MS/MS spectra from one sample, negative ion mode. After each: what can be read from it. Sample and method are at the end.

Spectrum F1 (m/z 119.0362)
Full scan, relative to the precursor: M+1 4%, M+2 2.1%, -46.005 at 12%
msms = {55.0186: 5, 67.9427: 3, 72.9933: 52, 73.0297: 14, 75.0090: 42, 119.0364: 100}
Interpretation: Not annotated. Retention 314 s. CE 53.

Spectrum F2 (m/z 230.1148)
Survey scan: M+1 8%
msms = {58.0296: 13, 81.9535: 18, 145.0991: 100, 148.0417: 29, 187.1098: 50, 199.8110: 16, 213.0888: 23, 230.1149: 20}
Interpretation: [M-H]- of C9H17N3O4; best candidate, uncertain: N-acetylhomocitrulline, CC(=O)NC(CCCCNC(N)=O)C(=O)O. Confidence 0.65. Retention 325 s. CE 53.
Candidates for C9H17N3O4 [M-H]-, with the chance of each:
- N-acetylhomocitrulline, CC(=O)NC(CCCCNC(N)=O)C(=O)O (0.65)
- not listed (0.35)
Peak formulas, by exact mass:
- 230.1149: C9H16N3O4- precursor
- 213.0888: C9H13N2O4- loss of NH3
- 187.1098: C8H15N2O3- loss of HNCO
- 148.0417: C8H6NO2- loss of CH10N2O2
- 145.0991: C6H13N2O2- loss of C3H3NO2
- 58.0296: C2H4NO-

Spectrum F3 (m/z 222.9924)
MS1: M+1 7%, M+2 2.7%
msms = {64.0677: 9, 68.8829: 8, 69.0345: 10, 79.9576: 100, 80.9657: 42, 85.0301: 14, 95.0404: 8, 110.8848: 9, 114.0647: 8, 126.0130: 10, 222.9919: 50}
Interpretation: Best ion formula, uncertain: C6H7O7S-. Confidence 0.78. Retention 318 s. CE 53.
Candidates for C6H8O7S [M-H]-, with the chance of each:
- 2-(1-sulfopropylidene)propanedioic acid, CCC(=C(C(=O)O)C(=O)O)S(=O)(=O)O (0.05)
- 2-(2-sulfoethyl)but-2-enedioic acid, O=C(O)C=C(CCS(=O)(=O)O)C(=O)O (0.03)
- 6-formyloxy-3-hydroxy-3,4-dihydro-2H-pyran-4-sulfonic acid, O=COC1=CC(S(=O)(=O)O)C(O)CO1 (0.03)
- not listed (0.89)
Peak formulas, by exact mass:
- 222.9919: C6H7O7S- precursor
- 85.0301: C4H5O2-
- 80.9657: HO3S-
- 69.0345: C4H5O-

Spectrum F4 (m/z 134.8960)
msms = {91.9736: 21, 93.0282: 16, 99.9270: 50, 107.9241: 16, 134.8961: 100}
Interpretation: Reads as inorganic or metal-containing ion. Confidence 0.65. Retention 322 s. CE 53.

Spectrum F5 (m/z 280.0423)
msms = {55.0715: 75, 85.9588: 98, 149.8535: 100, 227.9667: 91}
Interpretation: Reads as inorganic or metal-containing ion. Confidence 0.65. Retention 322 s. CE 53.

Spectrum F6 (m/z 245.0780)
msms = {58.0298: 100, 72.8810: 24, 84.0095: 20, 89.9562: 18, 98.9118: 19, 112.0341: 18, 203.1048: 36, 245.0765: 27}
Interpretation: No confident match or formula. The spectrum may be mixed. Retention 302 s. CE 53.

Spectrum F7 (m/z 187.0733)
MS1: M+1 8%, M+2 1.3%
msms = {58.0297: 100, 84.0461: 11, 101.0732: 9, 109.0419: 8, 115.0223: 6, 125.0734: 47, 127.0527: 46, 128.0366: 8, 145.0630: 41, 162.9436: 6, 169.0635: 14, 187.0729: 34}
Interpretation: Neutral losses: H2O to 169.0635, C2H2O to 145.0630, C2H4O2 to 127.0527. Retention 321 s. CE 53.

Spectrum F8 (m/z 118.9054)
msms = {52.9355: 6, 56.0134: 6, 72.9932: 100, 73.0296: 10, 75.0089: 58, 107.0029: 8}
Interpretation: Unassigned. The spectrum may be mixed. Retention 301 s. CE 53.

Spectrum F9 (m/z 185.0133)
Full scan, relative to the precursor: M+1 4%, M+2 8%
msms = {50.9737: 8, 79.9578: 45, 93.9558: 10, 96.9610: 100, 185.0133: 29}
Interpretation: Best ion formula, uncertain: C4H11O4P2-. Confidence 0.81. Retention 315 s. CE 53.

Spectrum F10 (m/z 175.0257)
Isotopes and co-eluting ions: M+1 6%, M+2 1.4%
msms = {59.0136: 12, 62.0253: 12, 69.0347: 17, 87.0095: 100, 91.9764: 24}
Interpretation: The ion at 87.0095 would be the monomer if this is a proton-bound dimer. Retention 321 s. CE 53.

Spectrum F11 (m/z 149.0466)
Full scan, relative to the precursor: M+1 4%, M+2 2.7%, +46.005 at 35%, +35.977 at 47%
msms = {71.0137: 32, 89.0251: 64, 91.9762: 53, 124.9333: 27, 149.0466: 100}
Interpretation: Best ion formula, uncertain: C6H5N4O-. Much of the strong signal is not assigned to this ion. Retention 321 s. CE 53.

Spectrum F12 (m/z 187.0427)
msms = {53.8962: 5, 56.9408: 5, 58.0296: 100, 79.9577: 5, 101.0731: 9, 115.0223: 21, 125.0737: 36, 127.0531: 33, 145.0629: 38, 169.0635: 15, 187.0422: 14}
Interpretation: No confident match or formula. The spectrum may be mixed. Retention 302 s. CE 53.

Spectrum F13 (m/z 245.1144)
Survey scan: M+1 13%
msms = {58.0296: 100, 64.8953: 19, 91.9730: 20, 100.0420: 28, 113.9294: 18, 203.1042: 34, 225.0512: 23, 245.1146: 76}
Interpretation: Formula candidates: C10H17N2O5- (score 0.09, explains 41%). Neutral losses: C2H2O to 203.1042. Retention 324 s. CE 53.

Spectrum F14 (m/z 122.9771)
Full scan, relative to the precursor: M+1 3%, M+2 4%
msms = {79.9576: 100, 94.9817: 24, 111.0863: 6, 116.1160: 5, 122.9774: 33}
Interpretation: Reads as inorganic or metal-containing ion. Confidence 0.65. Retention 311 s. CE 53.

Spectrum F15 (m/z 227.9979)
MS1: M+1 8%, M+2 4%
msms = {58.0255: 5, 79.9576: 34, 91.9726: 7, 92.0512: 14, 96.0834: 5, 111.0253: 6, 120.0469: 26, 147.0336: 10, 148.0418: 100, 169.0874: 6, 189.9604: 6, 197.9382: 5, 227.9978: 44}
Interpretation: Neutral losses: SO3 to 148.0418. Retention 318 s. CE 53.

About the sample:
Organism or sample type: Rattus norvegicus
MS platform: Thermo Q Exactive Orbitrap
Time: 3 weeks treatment
Material: serum
Dose: 15 mg/kg/day
Health: control (group housed)
Treatment: fluoxetine
Run details: group: Control
Title: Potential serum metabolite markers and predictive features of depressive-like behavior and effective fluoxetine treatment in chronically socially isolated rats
